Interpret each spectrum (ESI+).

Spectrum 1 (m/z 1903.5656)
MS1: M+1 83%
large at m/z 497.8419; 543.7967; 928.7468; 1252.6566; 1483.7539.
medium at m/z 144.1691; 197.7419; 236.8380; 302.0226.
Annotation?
Tentative composition C124H208NO12+. Another ion of the same compound would help confirm this. Much of the strong signal is not assigned to this ion. Observed at 1211 s. Energy setting: 27.5.

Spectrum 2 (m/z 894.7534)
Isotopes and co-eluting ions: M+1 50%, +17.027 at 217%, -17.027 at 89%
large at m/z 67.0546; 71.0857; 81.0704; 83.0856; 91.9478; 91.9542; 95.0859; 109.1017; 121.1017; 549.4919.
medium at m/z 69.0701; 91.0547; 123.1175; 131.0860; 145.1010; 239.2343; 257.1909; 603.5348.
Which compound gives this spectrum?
Composition C57H100NO6+; not identified further. Class: Glycerolipids. Observed at 1211 s. Energy setting: 27.5.
Peaks: 67.0546: C5H7+; 69.0701: C5H9+; 71.0857: C5H11+; 81.0704: C6H9+; 83.0856: C6H11+; 91.0547: C7H7+; 95.0859: C7H11+; 109.1017: C8H13+; 121.1017: C9H13+; 123.1175: C9H15+; 131.0860: C10H11+; 145.1010: C11H13+; 257.1909: C18H25O+; 549.4919: C35H65O4+; 603.5348: C39H71O4+

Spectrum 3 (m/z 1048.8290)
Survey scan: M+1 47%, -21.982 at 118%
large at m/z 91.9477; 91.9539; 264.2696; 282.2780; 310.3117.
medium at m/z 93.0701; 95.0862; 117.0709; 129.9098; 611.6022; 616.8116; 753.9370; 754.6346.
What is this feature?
Composition C69H110NO6+; not identified further. Class: Glycerolipids. This scan alone may not settle the call. Observed at 1206 s. Energy setting: 27.5.
Peaks: 93.0701: C7H9+; 95.0862: C7H11+; 117.0709: C9H9+; 264.2696: C18H34N+; 282.2780: C18H36NO+; 310.3117: C20H40NO+

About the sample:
Organism or sample type: Mus musculus
MS platform: Thermo Q Exactive Orbitrap
Medium: control diet
Treatment: dimethyl fumarate
Material: blood plasma
Sample: sample source: Plasma; diet: ctrl; chromatography: Reversed phase; Thermo Acclaim C30 (150 x 2.1mm,3um)
Study: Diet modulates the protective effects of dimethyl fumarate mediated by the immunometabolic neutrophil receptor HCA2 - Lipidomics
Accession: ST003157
